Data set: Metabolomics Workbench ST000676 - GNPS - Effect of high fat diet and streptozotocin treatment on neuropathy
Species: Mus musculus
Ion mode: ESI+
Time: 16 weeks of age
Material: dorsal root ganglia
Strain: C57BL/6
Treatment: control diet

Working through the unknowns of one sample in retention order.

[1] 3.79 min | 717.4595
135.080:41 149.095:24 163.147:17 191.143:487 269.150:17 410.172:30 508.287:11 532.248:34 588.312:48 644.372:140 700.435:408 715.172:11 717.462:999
[M+NH4]+ of C42H57N3O6; best candidate, uncertain: Antioxidant TH-1790, Cc1cc(C(C)(C)C)c(O)c(C)c1Cn1c(=O)n(Cc2c(C)cc(C(C)(C)C)c(O)c2C)c(=O)n(Cc2c(C)cc(C(C)(C)C)c(O)c2C)c1=O.
Possible structures for C42H57N3O6 [M+NH4]+ (probability): Antioxidant TH-1790, Cc1cc(C(C)(C)C)c(O)c(C)c1Cn1c(=O)n(Cc2c(C)cc(C(C)(C)C)c(O)c2C)c(=O)n(Cc2c(C)cc(C(C)(C)C)c(O)c2C)c1=O: 0.65 | not listed: 0.35
Peaks: 135.080 = C9H11O+ | 191.143 = C13H19O+ | 644.372 = C38H50N3O6+ (loss of C4H11N) | 700.435 = C42H58N3O6+ (loss of NH3) | 717.462 = precursor

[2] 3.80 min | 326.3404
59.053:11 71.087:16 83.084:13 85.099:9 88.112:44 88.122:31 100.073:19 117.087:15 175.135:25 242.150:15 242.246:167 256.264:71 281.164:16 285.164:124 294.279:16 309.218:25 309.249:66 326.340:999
Ion formula probably C21H44NO+. This scan alone may not settle the call.

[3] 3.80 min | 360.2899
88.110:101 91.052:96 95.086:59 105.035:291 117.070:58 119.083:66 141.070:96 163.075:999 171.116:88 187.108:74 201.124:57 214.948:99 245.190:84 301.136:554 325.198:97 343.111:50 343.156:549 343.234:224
Ion formula probably C23H38NO2+. This scan alone may not settle the call.

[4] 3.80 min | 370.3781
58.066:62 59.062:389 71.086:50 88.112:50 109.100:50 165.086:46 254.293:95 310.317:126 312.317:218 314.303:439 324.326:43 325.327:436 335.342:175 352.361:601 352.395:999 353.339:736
Small ions: 88.112 C5H14N+, 71.086 C5H11+, 58.066 C3H8N+.

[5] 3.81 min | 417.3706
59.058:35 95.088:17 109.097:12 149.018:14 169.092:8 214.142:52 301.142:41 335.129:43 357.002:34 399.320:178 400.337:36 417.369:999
Ion formula probably C26H50NaO2+. Another ion of the same compound would help confirm this.

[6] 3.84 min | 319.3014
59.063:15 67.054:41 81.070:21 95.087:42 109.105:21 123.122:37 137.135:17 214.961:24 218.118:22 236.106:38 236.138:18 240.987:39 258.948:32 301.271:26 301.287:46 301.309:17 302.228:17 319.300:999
Ion formula probably C22H39O+. Another ion of the same compound would help confirm this.

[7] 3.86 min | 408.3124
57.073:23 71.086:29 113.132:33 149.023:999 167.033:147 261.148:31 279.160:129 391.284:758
Likely formula C24H38O4 ([M+NH4]+, ion C24H42NO4+).
Possible structures for C24H38O4 [M+NH4]+ (probability): Bis(2-ethylhexyl) terephthalate, CCCCC(CC)COC(=O)c1ccc(C(=O)OCC(CC)CCCC)cc1: 0.30 | bis(2-ethylhexyl) benzene-1,3-dicarboxylate, CCCCC(CC)COC(=O)c1cccc(C(=O)OCC(CC)CCCC)c1: 0.09 | dioctyl benzene-1,4-dicarboxylate, CCCCCCCCOC(=O)c1ccc(C(=O)OCCCCCCCC)cc1: 0.06 | bis(6-methylheptyl) benzene-1,3-dicarboxylate, CC(C)CCCCCOC(=O)c1cccc(C(=O)OCCCCCC(C)C)c1: 0.04 | dioctyl benzene-1,3-dicarboxylate, CCCCCCCCOC(=O)c1cccc(C(=O)OCCCCCCCC)c1: 0.04 | not listed: 0.47
Peaks: 149.023 = C8H5O3+ | 167.033 = C8H7O4+ | 279.160 = C16H23O4+ | 391.284 = C24H39O4+ (loss of NH3)

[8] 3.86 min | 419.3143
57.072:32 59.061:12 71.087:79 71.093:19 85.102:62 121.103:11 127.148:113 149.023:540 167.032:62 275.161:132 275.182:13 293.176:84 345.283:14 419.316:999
Likely formula C26H42O4 ([M+H]+, ion C26H43O4+). This scan alone may not settle the call.
Possible structures for C26H42O4 [M+H]+ (probability): Bis(3,5,5-trimethylhexyl) phthalate, CC(CCOC(=O)c1ccccc1C(=O)OCCC(C)CC(C)(C)C)CC(C)(C)C: 0.07 | bis(4,5-dimethylheptyl) benzene-1,2-dicarboxylate, CCC(C)C(C)CCCOC(=O)c1ccccc1C(=O)OCCCC(C)C(C)CC: 0.04 | not listed: 0.89
Peaks: 85.102 = C6H13+ | 127.148 = C9H19+ | 149.023 = C8H5O3+ | 419.316 = precursor

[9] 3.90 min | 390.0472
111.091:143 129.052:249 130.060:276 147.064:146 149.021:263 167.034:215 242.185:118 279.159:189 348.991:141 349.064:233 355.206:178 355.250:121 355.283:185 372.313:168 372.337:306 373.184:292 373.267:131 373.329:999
Small ions: 111.091 C6H11N2+.

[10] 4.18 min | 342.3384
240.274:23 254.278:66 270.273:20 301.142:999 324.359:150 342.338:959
Ion formula probably C21H44NO2+. This scan alone may not settle the call.

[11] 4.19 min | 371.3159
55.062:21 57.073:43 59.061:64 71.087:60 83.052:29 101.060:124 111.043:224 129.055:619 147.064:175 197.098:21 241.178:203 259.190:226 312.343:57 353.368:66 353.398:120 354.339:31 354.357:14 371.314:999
Composition C22H43O4+; not identified further. This scan alone may not settle the call.
Peaks: 101.060 = C5H9O2+ | 129.055 = C6H9O3+ | 147.064 = C6H11O4+ | 241.178 = C14H25O3+ | 259.190 = C14H27O4+ | 371.314 = precursor

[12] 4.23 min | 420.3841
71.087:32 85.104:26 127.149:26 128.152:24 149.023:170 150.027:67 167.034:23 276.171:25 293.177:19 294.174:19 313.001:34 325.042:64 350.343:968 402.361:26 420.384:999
Ion formula probably C27H50NO2+. This scan alone may not settle the call.
Possible structures for C27H46O2 [M+NH4]+ (probability): 7alpha-Hydroxycholesterol, CC(C)CCCC(C)C1CCC2C3C(O)C=C4CC(O)CCC4(C)C3CCC12C: 0.12 | 25-Hydroxycholesterol, CC(CCCC(C)(C)O)C1CCC2C3CC=C4CC(O)CCC4(C)C3CCC12C: 0.03 | not listed: 0.85
Peaks: 350.343 = C23H44NO+ (loss of C4H6O) | 420.384 = precursor

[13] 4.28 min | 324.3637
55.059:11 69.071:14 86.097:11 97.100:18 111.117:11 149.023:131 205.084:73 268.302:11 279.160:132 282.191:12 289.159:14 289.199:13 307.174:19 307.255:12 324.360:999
Small ions: 111.117 C8H15+, 97.100 C7H13+, 86.097 C5H12N+.

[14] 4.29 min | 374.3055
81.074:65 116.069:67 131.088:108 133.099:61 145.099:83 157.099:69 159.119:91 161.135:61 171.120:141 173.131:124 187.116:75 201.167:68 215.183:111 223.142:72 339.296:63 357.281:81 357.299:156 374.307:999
Composition C24H40NO2+; not identified further. This scan alone may not settle the call.

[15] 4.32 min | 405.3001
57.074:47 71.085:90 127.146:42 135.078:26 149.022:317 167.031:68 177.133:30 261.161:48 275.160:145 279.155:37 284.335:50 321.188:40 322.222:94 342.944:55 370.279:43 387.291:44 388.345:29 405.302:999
Likely formula C25H40O4 ([M+H]+, ion C25H41O4+).
